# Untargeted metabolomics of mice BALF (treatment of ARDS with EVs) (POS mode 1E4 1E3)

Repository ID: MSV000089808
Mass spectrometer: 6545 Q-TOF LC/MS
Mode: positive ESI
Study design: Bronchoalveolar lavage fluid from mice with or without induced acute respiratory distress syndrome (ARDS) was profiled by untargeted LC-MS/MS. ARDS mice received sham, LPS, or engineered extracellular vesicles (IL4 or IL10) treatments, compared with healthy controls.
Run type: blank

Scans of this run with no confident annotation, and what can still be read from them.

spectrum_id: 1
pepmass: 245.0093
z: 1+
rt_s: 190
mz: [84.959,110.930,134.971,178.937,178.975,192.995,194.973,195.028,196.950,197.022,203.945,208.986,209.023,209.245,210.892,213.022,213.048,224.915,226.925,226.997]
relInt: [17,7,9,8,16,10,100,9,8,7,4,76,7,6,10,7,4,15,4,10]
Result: Losses from the precursor: H2O to 226.997, 2 H2O to 208.986.

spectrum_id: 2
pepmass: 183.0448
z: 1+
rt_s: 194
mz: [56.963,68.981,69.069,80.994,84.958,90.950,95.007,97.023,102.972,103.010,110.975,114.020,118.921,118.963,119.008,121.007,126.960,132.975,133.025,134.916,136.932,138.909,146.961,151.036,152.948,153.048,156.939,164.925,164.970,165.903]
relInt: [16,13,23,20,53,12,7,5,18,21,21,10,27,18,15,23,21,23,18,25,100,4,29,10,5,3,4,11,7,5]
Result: No confident match or formula.

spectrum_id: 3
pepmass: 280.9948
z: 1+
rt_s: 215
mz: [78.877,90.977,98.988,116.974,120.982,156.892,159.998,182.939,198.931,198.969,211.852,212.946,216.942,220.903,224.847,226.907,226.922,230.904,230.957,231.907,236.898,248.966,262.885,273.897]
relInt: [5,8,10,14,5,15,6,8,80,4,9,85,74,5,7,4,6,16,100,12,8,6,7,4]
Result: Reads as inorganic or metal-containing ion.

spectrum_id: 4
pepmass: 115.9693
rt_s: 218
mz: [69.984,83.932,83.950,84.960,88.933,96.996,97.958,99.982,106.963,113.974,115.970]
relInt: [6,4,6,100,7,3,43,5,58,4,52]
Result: Reads as inorganic or metal-containing ion.

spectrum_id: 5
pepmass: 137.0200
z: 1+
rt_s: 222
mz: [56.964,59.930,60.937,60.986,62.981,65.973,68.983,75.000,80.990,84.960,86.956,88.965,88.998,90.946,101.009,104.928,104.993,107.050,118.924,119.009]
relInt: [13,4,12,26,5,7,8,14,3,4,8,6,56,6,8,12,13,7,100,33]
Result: Reads as inorganic or metal-containing ion.

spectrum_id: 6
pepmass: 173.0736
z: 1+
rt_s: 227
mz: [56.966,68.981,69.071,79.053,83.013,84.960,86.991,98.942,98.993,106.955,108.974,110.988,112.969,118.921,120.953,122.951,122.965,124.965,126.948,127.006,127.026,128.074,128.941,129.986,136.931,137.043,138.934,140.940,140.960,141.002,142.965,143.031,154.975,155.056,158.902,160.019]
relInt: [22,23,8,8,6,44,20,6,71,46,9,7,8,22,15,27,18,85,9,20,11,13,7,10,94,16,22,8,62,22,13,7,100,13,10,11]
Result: No annotation.

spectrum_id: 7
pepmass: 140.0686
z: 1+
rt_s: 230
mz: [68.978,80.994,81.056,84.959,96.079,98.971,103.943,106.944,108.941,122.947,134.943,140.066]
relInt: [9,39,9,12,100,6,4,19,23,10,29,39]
assignment: [null,"C2H2NaO2+ (loss of C3H9N)",null,null,"C4H11NNa+ (loss of CO2)",null,null,null,null,null,null,null]
Result: Best ion formula, uncertain: C5H11NNaO2+. A better scan would help confirm this.

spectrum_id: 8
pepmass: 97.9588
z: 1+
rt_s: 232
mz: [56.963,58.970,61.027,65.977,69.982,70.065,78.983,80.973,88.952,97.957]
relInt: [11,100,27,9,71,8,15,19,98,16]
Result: Reads as inorganic or metal-containing ion.

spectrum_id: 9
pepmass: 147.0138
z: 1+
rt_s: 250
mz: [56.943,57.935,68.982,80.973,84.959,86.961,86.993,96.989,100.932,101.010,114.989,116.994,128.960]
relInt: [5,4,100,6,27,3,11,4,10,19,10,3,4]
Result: Reads as inorganic or metal-containing ion.

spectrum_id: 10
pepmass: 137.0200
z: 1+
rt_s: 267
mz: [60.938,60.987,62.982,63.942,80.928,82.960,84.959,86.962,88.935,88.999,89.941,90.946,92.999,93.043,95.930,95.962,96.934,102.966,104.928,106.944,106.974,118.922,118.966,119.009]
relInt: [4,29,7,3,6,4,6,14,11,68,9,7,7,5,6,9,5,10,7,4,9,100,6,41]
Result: Reads as inorganic or metal-containing ion.

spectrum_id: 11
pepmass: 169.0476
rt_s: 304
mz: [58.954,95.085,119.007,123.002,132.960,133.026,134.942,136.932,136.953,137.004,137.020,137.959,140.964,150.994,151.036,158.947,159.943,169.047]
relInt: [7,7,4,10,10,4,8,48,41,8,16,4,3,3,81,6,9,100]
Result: Losses from the precursor: H2O to 151.036, CH4O to 137.020.

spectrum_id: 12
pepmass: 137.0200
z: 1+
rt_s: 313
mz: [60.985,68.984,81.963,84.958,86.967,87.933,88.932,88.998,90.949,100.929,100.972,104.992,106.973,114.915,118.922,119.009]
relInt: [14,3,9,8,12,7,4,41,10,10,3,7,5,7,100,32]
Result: Reads as inorganic or metal-containing ion.

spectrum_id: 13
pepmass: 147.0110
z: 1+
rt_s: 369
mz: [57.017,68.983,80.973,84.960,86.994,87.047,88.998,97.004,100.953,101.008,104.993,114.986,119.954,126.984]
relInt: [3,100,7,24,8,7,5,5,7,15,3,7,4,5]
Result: Reads as inorganic or metal-containing ion.

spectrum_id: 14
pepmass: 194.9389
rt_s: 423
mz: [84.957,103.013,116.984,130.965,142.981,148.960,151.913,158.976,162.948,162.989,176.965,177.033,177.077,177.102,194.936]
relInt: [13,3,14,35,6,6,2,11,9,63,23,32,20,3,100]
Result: Reads as metal adduct ion.

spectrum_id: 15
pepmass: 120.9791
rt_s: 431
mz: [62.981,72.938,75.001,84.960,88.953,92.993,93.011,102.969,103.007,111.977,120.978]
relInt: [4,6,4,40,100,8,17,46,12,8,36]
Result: Losses from the precursor: H2O to 102.969, CH4O to 88.953.

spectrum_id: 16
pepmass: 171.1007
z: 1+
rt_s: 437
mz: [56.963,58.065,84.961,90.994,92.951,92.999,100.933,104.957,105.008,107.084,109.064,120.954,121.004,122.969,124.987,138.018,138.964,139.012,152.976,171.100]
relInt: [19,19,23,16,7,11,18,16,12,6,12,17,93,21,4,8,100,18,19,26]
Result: Not annotated.
